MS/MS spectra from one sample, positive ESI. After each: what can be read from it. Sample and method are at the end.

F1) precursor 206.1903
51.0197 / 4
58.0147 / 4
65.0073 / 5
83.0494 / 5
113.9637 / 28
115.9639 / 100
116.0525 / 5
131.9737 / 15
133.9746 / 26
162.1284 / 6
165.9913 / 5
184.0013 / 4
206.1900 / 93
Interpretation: Ion formula probably C14H24N+. Another ion of the same compound would help confirm this. Some main peaks are unassigned, so the spectrum may be mixed. RT 7.0 min.

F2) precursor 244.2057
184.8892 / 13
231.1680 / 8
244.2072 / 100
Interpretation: Composition C17H26N+; not identified further. A better scan would help confirm this. RT 9.2 min.

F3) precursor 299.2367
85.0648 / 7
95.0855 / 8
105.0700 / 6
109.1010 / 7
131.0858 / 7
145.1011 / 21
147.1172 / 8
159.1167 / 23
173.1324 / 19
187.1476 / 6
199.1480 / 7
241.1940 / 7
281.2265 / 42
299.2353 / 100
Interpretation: Tentatively 5beta-pregnan-3,20-dione, CC(=O)C1CCC2C3CCC4CC(=O)CCC4(C)C3CCC12C (C21H32O2, [M+H-H2O]+). Confidence 0.54. RT 5.3 min.
Ranked candidates for C21H32O2 [M+H-H2O]+: 5beta-pregnan-3,20-dione, CC(=O)C1CCC2C3CCC4CC(=O)CCC4(C)C3CCC12C (0.54); not listed (0.46)
Peaks: 85.0648 = C5H9O+; 95.0855 = C7H11+; 105.0700 = C8H9+; 109.1010 = C8H13+; 131.0858 = C10H11+; 145.1011 = C11H13+; 147.1172 = C11H15+; 159.1167 = C12H15+; 173.1324 = C13H17+; 187.1476 = C14H19+; 199.1480 = C15H19+; 241.1940 = C18H25+; 281.2265 = C21H29+; 299.2353 = precursor

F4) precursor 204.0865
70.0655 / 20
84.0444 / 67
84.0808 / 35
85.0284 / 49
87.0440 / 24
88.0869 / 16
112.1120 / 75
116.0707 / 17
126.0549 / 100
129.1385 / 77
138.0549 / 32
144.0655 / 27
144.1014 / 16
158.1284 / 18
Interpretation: Ion formula probably C8H14NO5+. Confidence 0.62. RT 0.3 min.
Ranked candidates: CC(=O)NC1C2OCC(O2)C(O)C1O as [M+H]+ (0.11); N-acetylglucosamine, CC(=O)NC1C(O)OC(CO)C(O)C1O as [M+H-H2O]+ (0.09); N-Acetyl-glucopyranosylamine, CC(=O)NC1OC(CO)C(O)C(O)C1O as [M+H-H2O]+ (0.04); not listed (0.76)
Peaks: 70.0655 = C4H8N+; 84.0444 = C4H6NO+; 84.0808 = C5H10N+; 85.0284 = C4H5O2+; 87.0440 = C4H7O2+; 116.0707 = C5H10NO2+; 126.0549 = C6H8NO2+; 138.0549 = C7H8NO2+; 144.0655 = C6H10NO3+

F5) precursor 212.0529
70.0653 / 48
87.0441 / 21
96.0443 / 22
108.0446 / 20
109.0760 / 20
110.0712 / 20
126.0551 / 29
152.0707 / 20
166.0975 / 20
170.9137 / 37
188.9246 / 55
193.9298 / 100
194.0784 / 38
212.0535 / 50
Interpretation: Ion formula probably C7H11NNaO5+. Another ion of the same compound would help confirm this. RT 0.4 min.

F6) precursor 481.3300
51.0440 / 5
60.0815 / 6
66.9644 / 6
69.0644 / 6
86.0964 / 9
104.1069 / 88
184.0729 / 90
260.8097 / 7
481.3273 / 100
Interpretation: By mass alone: 104.1069 C5H14NO+, 86.0964 C5H12N+. Often a marker: 104.1069 (choline); isomers are possible. RT 5.9 min.

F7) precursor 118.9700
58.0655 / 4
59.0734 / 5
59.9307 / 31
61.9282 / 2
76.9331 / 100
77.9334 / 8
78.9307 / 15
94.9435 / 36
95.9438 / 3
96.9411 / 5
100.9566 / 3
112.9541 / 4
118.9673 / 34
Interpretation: Reads as inorganic or metal-containing ion. Confidence 0.80. RT 11.9 min.

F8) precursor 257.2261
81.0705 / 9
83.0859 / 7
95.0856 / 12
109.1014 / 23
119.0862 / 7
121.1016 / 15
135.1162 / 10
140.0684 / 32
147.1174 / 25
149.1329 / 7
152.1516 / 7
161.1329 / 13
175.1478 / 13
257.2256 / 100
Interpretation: Composition C19H29+; not identified further. Confidence 1.00. RT 6.1 min.
Ranked candidates: Androstane-3,17-diol, CC12CCC3C(CCC4CC(O)CCC43C)C1CCC2O as [M+H-2H2O]+ (0.30); Androstenol, CC12C=CCC1C1CCC3CC(O)CCC3(C)C1CC2 as [M+H-H2O]+ (0.11); CC12CCCC=C1CCC1C2CCC2(C)C(O)CCC12 as [M+H-H2O]+ (0.09); CC12CCCCC1=CCC1C2=CCC2(C)CCCC12 as [M+H]+ (0.04); not listed (0.46)
Peaks: 81.0705 = C6H9+; 83.0859 = C6H11+; 95.0856 = C7H11+; 109.1014 = C8H13+; 119.0862 = C9H11+; 121.1016 = C9H13+; 135.1162 = C10H15+; 147.1174 = C11H15+; 149.1329 = C11H17+; 161.1329 = C12H17+; 175.1478 = C13H19+; 257.2256 = precursor

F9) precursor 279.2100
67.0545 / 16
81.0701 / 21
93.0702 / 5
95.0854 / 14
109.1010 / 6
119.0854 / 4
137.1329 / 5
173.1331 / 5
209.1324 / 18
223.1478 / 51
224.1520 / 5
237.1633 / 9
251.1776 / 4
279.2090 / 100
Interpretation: Ion formula probably C21H27+. Another ion of the same compound would help confirm this. Confidence 0.80. RT 5.0 min.
Peaks: 67.0545 = C5H7+; 81.0701 = C6H9+; 93.0702 = C7H9+; 95.0854 = C7H11+; 109.1010 = C8H13+; 119.0854 = C9H11+; 137.1329 = C10H17+; 173.1331 = C13H17+; 209.1324 = C16H17+; 223.1478 = C17H19+; 237.1633 = C18H21+; 279.2090 = precursor

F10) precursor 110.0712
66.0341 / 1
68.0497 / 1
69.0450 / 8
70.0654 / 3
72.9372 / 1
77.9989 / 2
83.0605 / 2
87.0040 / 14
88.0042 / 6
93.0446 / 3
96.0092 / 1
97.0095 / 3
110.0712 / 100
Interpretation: Composition C5H8N3+; not identified further. A better scan would help confirm this. RT 11.8 min.

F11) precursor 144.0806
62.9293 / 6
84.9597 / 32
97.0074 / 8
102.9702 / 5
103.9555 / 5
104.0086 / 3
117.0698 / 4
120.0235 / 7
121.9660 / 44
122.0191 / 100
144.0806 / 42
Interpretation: Ion formula probably C10H10N+. This spectrum alone may not be enough to confirm it. Some main peaks are unassigned, so the spectrum may be mixed. RT 4.2 min.

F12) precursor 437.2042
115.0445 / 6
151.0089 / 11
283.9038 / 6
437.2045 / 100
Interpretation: Composition C23H30N2NaO5+; not identified further. Another ion of the same compound would help confirm this. RT 3.3 min.

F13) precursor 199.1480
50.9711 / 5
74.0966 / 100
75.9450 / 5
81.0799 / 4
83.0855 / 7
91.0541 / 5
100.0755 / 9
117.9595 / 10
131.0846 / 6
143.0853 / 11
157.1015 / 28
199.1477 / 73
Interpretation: Ion formula probably C15H19+. RT 4.5 min.

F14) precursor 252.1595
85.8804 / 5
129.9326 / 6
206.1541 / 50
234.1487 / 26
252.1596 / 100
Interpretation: Ion C14H22NO3+, likely [M+H]+ of C14H21NO3; structure open. Confidence 0.76. RT 3.0 min.
Peaks: 206.1541 = C13H20NO+; 234.1487 = C14H20NO2+; 252.1596 = precursor

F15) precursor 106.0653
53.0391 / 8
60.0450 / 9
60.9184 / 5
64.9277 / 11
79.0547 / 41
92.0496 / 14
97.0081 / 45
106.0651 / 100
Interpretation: Composition C7H8N+; not identified further. RT 2.5 min.

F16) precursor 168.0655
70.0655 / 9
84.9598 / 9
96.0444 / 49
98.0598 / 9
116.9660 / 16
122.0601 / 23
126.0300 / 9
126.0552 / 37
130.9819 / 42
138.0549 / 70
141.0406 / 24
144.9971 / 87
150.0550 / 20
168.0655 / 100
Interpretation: Composition C8H10NO3+; not identified further. Confidence 1.00. RT 0.4 min.
Peaks: 70.0655 = C4H8N+; 96.0444 = C5H6NO+; 98.0598 = C5H8NO+; 122.0601 = C7H8NO+; 126.0552 = C6H8NO2+; 138.0549 = C7H8NO2+; 150.0550 = C8H8NO2+; 168.0655 = precursor

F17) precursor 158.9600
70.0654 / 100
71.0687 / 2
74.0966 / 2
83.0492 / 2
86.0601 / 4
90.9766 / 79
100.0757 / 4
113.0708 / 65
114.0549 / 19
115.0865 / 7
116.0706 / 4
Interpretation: Reads as inorganic or metal-containing ion. A better scan would help confirm this. Confidence 0.78. RT 0.2 min.

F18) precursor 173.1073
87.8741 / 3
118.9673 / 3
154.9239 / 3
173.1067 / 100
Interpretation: Ion formula probably C11H13N2+. A better scan would help confirm this. RT 10.5 min.

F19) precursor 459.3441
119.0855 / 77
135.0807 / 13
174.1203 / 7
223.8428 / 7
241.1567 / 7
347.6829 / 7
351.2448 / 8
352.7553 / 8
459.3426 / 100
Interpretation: By mass alone: 135.0807 C9H11O+, 119.0855 C9H11+. RT 5.6 min.

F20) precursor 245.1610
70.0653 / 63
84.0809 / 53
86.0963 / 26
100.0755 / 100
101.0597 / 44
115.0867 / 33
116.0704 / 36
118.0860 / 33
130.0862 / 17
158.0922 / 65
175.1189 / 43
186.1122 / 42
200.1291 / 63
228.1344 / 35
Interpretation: Losses from the precursor: NH3 to 228.1344. By mass alone: 158.0922 C6H12N3O2+, 130.0862 C6H12NO2+, 118.0860 C5H12NO2+, 116.0704 C5H10NO2+, 115.0867 C5H11N2O+, 100.0755 C5H10NO+, 86.0963 C5H12N+, 84.0809 C5H10N+, 70.0653 C4H8N+. Often a marker: 86.0963 (leucine or isoleucine immonium), 84.0809 (lysine or pipecolate immonium), 70.0653 (proline immonium); isomers are possible. RT 0.4 min.

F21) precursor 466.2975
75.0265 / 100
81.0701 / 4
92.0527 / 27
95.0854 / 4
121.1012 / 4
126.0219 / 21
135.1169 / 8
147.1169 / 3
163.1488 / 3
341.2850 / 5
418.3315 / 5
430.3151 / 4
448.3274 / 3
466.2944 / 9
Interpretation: Ion formula probably C26H44NO4S+. Confidence 0.62. RT 5.2 min.
Peaks: 75.0265 = C3H7S+; 81.0701 = C6H9+; 92.0527 = C3H10NS+; 95.0854 = C7H11+; 121.1012 = C9H13+; 126.0219 = C2H8NO3S+; 135.1169 = C10H15+; 418.3315 = C26H44NO3+; 466.2944 = precursor

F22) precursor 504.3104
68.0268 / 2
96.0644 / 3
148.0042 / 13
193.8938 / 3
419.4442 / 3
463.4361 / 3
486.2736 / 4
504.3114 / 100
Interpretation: Ion formula probably C27H47NNaO4S+. Another ion of the same compound would help confirm this. RT 4.4 min.

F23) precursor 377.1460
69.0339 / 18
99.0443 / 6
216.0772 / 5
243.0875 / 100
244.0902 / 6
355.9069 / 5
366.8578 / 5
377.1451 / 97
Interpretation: Likely Riboflavin, Cc1cc2nc3c(=O)[nH]c(=O)nc-3n(CC(O)C(O)C(O)CO)c2cc1C (C17H20N4O6, [M+H]+). Confidence 0.90. RT 2.5 min.
Ranked candidates for C17H20N4O6 [M+H]+: Riboflavin, Cc1cc2nc3c(=O)[nH]c(=O)nc-3n(CC(O)C(O)C(O)CO)c2cc1C (0.90); not listed (0.10)
Peaks: 69.0339 = C4H5O+; 99.0443 = C5H7O2+; 216.0772 = C11H10N3O2+; 243.0875 = C12H11N4O2+ (piece *n1c2nc(=O)[nH]c(=O)c-2nc2cc(C)c(C)cc21); 377.1451 = precursor

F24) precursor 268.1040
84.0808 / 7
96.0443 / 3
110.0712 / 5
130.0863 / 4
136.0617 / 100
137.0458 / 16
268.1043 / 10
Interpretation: Likely Adenosine, Nc1ncnc2c1ncn2C1OC(CO)C(O)C1O (C10H13N5O4, [M+H]+). Class: Purine nucleosides. Confidence 0.71. RT 0.4 min.
Ranked candidates for C10H13N5O4 [M+H]+: Adenosine, Nc1ncnc2c1ncn2C1OC(CO)C(O)C1O (0.71); not listed (0.29)
Peaks: 84.0808 = C5H10N+; 110.0712 = C5H8N3+; 130.0863 = C6H12NO2+; 136.0617 = C5H6N5+ protonated adenine; 137.0458 = C5H5N4O+; 268.1043 = precursor

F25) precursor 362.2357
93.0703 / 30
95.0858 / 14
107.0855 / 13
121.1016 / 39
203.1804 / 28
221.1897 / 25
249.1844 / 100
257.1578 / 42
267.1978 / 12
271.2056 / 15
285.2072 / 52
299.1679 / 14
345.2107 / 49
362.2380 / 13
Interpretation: Ion formula probably C18H36NO4S+. Confidence 0.78. RT 4.5 min.
Peaks: 93.0703 = C7H9+; 95.0858 = C7H11+; 107.0855 = C8H11+; 121.1016 = C9H13+; 221.1897 = C15H25O+; 249.1844 = C16H25O2+; 257.1578 = C14H25O2S+; 299.1679 = C16H27O3S+; 362.2380 = precursor

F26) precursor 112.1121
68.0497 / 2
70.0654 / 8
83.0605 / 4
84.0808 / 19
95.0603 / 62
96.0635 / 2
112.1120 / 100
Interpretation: Ion C7H14N+, likely [M+H]+ of C7H13N; structure open. RT 0.2 min.

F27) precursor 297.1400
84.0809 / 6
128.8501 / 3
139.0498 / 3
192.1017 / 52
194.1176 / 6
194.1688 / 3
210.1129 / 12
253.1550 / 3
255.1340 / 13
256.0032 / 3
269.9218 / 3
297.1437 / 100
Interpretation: By mass alone: 84.0809 C5H10N+. RT 0.5 min.

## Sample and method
Species: Rattus norvegicus
MS platform: Q Exactive
Study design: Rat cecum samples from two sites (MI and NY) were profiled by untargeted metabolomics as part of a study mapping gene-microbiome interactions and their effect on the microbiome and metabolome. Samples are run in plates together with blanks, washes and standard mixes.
Material: cecum
Setting: site MI
Extract: 50% MeOH
Method: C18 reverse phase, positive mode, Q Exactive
Study: CMI - SEED - Cecum Metabolomics
Accession: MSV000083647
